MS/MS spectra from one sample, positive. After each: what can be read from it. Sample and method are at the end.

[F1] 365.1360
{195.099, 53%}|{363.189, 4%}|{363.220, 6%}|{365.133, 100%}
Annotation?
[M+Na]+ of C20H22O5; a weak lead is Di(propylene glycol) dibenzoate, CC(COCC(C)OC(=O)c1ccccc1)OC(=O)c1ccccc1 or something close to it. This ion alone may not settle the call. Estimated probability 0.64. Retention time: 3.7 min.
Fragment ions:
  195.099 C9H16NaO3+
  365.133 C20H22NaO5+ (precursor)

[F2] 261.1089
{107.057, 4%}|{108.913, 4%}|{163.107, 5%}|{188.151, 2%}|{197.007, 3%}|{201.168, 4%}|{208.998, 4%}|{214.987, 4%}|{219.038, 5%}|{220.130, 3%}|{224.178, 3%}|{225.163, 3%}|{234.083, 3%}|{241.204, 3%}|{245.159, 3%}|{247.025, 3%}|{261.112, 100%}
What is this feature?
Ion formula probably C13H18NaO4+. This ion alone may not settle the call. Retention time: 3.7 min.

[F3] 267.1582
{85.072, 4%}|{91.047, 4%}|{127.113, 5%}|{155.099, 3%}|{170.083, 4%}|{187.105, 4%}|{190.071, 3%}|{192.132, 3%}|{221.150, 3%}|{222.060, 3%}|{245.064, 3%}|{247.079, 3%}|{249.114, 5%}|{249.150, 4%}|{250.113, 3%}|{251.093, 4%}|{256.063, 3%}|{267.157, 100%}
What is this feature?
Ion formula probably C15H23O4+. Retention time: 3.7 min.

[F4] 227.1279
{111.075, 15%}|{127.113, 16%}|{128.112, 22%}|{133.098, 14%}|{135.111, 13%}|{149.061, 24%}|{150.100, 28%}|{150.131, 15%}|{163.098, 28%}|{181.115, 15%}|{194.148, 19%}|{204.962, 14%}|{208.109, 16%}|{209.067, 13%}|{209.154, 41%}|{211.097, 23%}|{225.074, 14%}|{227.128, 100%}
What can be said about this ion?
Ion formula C12H19O4+; adduct and structure open. A better scan would help confirm this. Some main peaks are unassigned, so the spectrum may be mixed. Retention time: 3.7 min.

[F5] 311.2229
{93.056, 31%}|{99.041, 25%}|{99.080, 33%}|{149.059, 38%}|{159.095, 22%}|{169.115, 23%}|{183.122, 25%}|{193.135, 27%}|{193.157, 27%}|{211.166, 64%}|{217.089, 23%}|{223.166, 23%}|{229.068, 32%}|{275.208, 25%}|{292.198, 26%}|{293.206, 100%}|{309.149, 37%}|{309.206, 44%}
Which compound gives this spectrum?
Ion formula probably C18H31O4+. A better scan would help confirm this. Some main peaks are unassigned, so the spectrum may be mixed. Retention time: 3.7 min.

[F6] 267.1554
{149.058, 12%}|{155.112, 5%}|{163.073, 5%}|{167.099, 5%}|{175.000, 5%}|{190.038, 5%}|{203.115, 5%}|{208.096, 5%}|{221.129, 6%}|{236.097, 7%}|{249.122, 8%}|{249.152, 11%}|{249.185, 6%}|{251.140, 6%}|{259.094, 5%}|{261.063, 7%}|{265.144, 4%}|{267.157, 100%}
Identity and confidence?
Ion formula probably C15H23O4+. A better scan would help confirm this. Retention time: 3.7 min.

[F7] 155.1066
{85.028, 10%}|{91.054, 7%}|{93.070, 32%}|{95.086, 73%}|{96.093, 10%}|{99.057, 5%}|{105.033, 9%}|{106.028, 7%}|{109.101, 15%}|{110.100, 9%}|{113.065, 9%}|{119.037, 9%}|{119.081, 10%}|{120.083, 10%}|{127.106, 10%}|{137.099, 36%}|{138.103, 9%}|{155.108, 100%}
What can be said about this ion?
Ion C9H15O2+, likely [M+H]+ of C9H14O2; structure open. A better scan would help confirm this. Estimated probability 0.75. Retention time: 3.8 min.
Fragment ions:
  85.028 C4H5O2+ (loss of C5H10)
  91.054 C7H7+ (loss of C2H8O2)
  93.070 C7H9+ (loss of C2H6O2)
  95.086 C7H11+ (loss of C2H4O2)
  109.101 C8H13+ (loss of CH2O2)
  155.108 C9H15O2+ (precursor)
Chance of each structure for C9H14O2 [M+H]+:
  5-pentyl-3H-furan-2-one, CCCCCC1=CCC(=O)O1, p=10%
  Octahydrocoumarin, trans-(-)-, O=C1CCC2CCCCC2O1, p=9%
  7-methyloct-7-ene-2,4-dione, C=C(C)CCC(=O)CC(C)=O, p=8%
  5-methyl-1-oxaspiro[3.5]nonan-2-one, CC1CCCCC12CC(=O)O2, p=8%
  none of these, p=65%

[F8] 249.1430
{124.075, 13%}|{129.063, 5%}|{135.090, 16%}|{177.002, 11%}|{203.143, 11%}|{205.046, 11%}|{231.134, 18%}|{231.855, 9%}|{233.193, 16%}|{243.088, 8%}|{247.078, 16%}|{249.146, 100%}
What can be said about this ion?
Ion formula probably C13H22NaO3+. This ion alone may not settle the call. Retention time: 3.8 min.

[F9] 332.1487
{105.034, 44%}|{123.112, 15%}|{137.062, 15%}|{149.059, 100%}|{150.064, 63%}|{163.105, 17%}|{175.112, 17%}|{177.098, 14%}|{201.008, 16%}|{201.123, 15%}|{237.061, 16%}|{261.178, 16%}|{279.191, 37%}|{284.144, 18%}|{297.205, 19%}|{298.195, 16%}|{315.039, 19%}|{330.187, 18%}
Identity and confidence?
Ion formula probably C18H22NO5+. Some main peaks are unassigned, so the spectrum may be mixed. Retention time: 3.7 min.

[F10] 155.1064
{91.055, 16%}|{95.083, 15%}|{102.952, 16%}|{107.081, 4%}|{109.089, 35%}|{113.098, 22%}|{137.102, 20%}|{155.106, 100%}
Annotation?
Ion formula C9H15O2+; adduct and structure open. A better scan would help confirm this. Retention time: 3.8 min.

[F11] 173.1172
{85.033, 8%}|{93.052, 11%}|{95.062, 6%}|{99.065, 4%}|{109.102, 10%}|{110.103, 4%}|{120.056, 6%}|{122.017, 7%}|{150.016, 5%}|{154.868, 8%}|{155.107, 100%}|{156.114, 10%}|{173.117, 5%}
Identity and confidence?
Ion C9H17O3+, likely [M+H]+ of C9H16O3; structure open. A better scan would help confirm this. Estimated probability 0.90. Retention time: 3.8 min.
Fragment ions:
  109.102 C8H13+ (loss of CH2O2 + H2O)
  155.107 C9H15O2+ (loss of H2O)
  173.117 C9H17O3+ (precursor)

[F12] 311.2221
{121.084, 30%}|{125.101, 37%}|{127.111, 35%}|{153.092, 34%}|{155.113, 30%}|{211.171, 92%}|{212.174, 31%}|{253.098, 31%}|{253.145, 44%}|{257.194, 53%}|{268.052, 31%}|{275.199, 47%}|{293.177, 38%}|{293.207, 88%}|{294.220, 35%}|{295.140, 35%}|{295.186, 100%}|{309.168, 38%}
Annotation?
Ion formula probably C18H31O4+. A better scan would help confirm this. Some main peaks are unassigned, so the spectrum may be mixed. Retention time: 3.8 min.

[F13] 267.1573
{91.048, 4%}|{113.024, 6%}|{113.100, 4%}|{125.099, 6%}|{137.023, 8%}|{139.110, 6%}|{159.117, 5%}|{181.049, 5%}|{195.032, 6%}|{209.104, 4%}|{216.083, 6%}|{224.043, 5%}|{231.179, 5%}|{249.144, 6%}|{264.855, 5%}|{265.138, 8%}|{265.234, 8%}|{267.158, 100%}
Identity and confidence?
Ion formula probably C15H23O4+. A better scan would help confirm this. Retention time: 3.7 min.

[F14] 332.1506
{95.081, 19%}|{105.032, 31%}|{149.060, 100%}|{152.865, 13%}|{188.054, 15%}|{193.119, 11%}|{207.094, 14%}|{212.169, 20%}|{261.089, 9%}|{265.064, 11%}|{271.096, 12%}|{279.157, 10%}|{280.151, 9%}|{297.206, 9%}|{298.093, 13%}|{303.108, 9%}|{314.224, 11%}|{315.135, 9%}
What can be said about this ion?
Ion formula C18H22NO5+; adduct and structure open. A better scan would help confirm this. Estimated probability 0.96. Retention time: 3.7 min.
Fragment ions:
  105.032 C7H5O+
  149.060 C9H9O2+
  188.054 C7H10NO5+
  261.089 C18H13O2+ (loss of H9NO3)
  271.096 C16H15O4+ (loss of C2H7NO)
Chance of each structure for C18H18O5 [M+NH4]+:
  Diethylene glycol dibenzoate, O=C(OCCOCCOC(=O)c1ccccc1)c1ccccc1, p=30%
  none of these, p=70%

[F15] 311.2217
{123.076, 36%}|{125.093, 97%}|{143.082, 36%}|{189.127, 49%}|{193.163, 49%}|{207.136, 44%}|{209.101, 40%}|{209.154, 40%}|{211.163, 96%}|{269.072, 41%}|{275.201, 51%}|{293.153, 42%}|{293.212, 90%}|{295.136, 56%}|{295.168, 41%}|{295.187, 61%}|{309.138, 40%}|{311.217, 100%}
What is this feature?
Losses from the precursor: H2O to 293.212, 2 H2O to 275.201. No confident formula. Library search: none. Retention time: 3.8 min.

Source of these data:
Source: Homo sapiens
Instrument: maXis
Run details: treatment: decomposition of donor body outdoors; clinical group: deceased; method: reverse phase C18, positive ESI, maXis II; material: skin swab; extract: 80% methanol
Study: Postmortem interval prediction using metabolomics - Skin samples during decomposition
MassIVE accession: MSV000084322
